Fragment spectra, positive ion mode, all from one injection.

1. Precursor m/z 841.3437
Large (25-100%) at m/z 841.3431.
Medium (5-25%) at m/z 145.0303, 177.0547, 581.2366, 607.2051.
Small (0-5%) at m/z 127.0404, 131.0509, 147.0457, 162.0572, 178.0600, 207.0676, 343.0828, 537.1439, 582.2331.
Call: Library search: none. No formula scored well. tR 226 s.

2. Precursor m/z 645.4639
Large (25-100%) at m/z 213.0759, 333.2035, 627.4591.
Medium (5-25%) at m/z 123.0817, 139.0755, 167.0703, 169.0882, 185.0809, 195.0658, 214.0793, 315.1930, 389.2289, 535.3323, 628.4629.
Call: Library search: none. No formula scored well. tR 396 s.

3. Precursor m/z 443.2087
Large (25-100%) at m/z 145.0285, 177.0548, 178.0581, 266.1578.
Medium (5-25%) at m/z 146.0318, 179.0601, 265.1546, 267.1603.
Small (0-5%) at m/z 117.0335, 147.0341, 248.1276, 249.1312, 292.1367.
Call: Likely Diferuloyl putrescine, COc1cc(C=CC(=O)NCCCCNC(=O)C=Cc2ccc(O)c(OC)c2)ccc1O (C24H28N2O6, [M+H]+). What was isolated is the M+2 isotope of that ion. tR 192 s.

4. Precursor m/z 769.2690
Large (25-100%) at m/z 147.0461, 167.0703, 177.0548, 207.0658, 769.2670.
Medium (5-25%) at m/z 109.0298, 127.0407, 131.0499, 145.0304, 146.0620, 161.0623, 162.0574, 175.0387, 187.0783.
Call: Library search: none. No formula scored well. tR 175 s.

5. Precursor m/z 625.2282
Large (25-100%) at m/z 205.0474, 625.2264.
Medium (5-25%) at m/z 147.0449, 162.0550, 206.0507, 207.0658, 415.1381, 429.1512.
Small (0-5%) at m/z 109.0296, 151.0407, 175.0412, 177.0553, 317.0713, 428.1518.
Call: Ion formula probably C31H38NaO12+. tR 164 s.
Peak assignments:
  147.0449 C9H7O2+
  177.0553 C10H9O3+
  205.0474 C9H10NaO4+
  207.0658 C11H11O4+
  429.1512 C21H26NaO8+
  625.2264 C31H38NaO12+ (precursor)

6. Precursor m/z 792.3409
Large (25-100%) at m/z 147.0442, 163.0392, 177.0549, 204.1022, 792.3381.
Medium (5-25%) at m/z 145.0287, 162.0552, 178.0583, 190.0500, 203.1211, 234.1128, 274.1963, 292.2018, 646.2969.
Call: Likely formula C41H49N3O13 ([M+H]+, ion C41H50N3O13+). tR 162 s.
Peak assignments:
  145.0287 C9H5O2+
  147.0442 C9H7O2+
  162.0552 C9H8NO2+
  163.0392 C9H7O3+
  177.0549 C10H9O3+
  190.0500 C10H8NO3+
  204.1022 C12H14NO2+
  234.1128 C13H16NO3+
  292.2018 C16H26N3O2+
  792.3381 C41H50N3O13+ (precursor)

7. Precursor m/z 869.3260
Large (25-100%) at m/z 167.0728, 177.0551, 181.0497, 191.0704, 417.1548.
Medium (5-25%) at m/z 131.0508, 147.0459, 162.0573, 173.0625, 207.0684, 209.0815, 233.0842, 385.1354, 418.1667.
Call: Ion formula probably C44H53O18+. Another ion of the same compound would help confirm this. tR 220 s.
Peak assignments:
  177.0551 C10H9O3+
  181.0497 C9H9O4+
  191.0704 C11H11O3+
  209.0815 C11H13O4+
  385.1354 C14H25O12+
  417.1548 C22H25O8+

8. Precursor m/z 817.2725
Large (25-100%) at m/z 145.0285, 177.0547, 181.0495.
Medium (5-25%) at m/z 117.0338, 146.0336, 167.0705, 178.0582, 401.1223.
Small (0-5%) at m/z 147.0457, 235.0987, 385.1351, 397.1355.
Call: Ion formula probably C43H45O16+. Another ion of the same compound would help confirm this. tR 255 s.
Peak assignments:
  117.0338 C8H5O+
  145.0285 C9H5O2+
  167.0705 C9H11O3+
  177.0547 C10H9O3+
  181.0495 C9H9O4+
  397.1355 C15H25O12+
  401.1223 C21H21O8+

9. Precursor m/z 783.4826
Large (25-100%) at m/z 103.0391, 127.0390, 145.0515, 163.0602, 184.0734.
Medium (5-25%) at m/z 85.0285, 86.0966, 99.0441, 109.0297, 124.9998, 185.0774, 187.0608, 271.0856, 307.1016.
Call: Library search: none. No formula scored well. Low-mass fragments fit 103.0391 C4H7O3+, 86.0966 C5H12N+, 85.0285 C4H5O2+. tR 263 s.

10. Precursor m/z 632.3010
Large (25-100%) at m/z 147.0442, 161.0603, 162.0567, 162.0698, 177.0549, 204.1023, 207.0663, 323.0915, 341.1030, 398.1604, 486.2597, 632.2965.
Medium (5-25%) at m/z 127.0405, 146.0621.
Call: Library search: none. No formula scored well. tR 179 s.

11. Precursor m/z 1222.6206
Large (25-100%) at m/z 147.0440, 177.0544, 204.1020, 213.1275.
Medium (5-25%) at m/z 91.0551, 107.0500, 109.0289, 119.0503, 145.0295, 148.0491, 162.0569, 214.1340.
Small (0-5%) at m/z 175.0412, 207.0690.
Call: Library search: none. No formula scored well. Low-mass fragments fit 109.0289 C6H5O2+, 107.0500 C7H7O+, 91.0551 C7H7+. tR 245 s.

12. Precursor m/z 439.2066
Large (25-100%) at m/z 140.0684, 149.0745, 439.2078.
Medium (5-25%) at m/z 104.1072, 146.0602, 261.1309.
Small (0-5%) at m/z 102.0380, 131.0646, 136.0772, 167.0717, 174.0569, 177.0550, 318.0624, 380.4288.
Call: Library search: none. No formula scored well. Low-mass fragments fit 104.1072 C5H14NO+. Often a marker: 104.1072 (choline); isomers are possible. tR 90 s.

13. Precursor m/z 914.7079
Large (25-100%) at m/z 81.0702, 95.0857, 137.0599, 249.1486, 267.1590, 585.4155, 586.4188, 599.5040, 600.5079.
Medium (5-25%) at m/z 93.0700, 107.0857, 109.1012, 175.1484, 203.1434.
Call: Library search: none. No formula scored well. Low-mass fragments fit 109.1012 C8H13+, 107.0857 C8H11+, 95.0857 C7H11+, 93.0700 C7H9+, 81.0702 C6H9+. tR 406 s.

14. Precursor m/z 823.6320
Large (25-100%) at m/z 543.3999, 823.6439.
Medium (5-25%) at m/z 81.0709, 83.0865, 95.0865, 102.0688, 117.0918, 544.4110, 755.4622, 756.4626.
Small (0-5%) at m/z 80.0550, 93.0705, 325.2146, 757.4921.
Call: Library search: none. No formula scored well. Low-mass fragments fit 117.0918 C6H13O2+, 95.0865 C7H11+, 93.0705 C7H9+, 83.0865 C6H11+, 81.0709 C6H9+. tR 419 s.

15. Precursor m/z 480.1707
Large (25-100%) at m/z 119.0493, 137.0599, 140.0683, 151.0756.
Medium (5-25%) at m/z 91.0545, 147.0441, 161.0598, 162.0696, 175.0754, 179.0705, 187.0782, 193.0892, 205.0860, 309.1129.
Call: Ion formula probably C23H30NO8S+. tR 136 s.
Peak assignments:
  91.0545 C7H7+
  119.0493 C8H7O+
  137.0599 C8H9O2+
  147.0441 C9H7O2+
  151.0756 C9H11O2+
  161.0598 C10H9O2+
  175.0754 C11H11O2+
  179.0705 C10H11O3+
  187.0782 C9H15O2S+
  193.0892 C8H17O3S+
  205.0860 C12H13O3+
  309.1129 C19H17O4+

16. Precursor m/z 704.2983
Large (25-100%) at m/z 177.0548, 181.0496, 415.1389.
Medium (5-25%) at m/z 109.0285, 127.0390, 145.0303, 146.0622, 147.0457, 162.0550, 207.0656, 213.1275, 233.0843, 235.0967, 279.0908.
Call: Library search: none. No formula scored well. tR 202 s.

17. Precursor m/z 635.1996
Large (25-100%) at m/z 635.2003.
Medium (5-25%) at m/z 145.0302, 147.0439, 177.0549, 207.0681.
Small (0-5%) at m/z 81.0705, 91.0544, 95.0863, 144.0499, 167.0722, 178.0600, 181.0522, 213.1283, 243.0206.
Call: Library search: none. No formula scored well. Low-mass fragments fit 95.0863 C7H11+, 91.0544 C7H7+, 81.0705 C6H9+. tR 240 s.

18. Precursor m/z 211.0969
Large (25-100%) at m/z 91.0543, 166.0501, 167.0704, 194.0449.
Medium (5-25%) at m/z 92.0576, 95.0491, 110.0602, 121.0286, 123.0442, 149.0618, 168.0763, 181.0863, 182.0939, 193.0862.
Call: Likely formula C11H14O4 ([M+H]+, ion C11H15O4+). tR 135 s.
Peak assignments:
  91.0543 C7H7+
  95.0491 C6H7O+
  121.0286 C7H5O2+ loss of C4H10O2
  123.0442 C7H7O2+ loss of C4H8O2
  167.0704 C9H11O3+ loss of C2H4O
  181.0863 C10H13O3+ loss of CH2O
  193.0862 C11H13O3+ loss of H2O
Chance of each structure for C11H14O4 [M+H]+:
  Dimethyl carbate, COC(=O)C1C2C=CC(C2)C1C(=O)OC (0.47)
  1-O-(Phenylacetyl)glycerol, O=C(Cc1ccccc1)OCC(O)CO (0.05)
  dimethyl bicyclo[2.2.1]hept-5-ene-1,3-dicarboxylate, COC(=O)C1CC2(C(=O)OC)C=CC1C2 (0.04)
  none of these (0.44)

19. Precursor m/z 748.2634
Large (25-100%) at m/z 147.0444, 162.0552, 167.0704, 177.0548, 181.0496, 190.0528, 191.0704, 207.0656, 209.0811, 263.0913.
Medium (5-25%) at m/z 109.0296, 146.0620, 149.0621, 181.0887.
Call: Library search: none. No formula scored well. Low-mass fragments fit 109.0296 C6H5O2+. tR 176 s.

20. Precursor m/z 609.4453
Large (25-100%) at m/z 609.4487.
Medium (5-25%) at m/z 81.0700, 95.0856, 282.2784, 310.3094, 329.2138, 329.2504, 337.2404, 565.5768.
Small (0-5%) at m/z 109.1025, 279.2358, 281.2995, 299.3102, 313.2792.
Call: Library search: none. No formula scored well. Low-mass fragments fit 95.0856 C7H11+, 81.0700 C6H9+. tR 403 s.

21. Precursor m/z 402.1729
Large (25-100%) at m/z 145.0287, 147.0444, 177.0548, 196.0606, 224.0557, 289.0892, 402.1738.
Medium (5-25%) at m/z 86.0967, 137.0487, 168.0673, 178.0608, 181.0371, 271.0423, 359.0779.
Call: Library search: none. No formula scored well. Low-mass fragments fit 86.0967 C5H12N+. tR 125 s.

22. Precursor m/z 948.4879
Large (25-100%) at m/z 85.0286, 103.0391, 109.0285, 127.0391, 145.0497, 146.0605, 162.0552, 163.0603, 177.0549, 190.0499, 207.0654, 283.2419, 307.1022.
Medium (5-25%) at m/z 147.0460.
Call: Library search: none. No formula scored well. Low-mass fragments fit 103.0391 C4H7O3+, 85.0286 C4H5O2+. tR 195 s.

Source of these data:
Organism: Zea mays
MS platform: Q-Exactive
Preparation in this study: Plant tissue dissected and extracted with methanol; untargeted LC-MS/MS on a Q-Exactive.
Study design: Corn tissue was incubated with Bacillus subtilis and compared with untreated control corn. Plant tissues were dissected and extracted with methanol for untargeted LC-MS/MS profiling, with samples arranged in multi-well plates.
Extract: methanol
Treatment: untreated control
Material: corn plant tissue
Study: Corn-Bacillus Interaction V
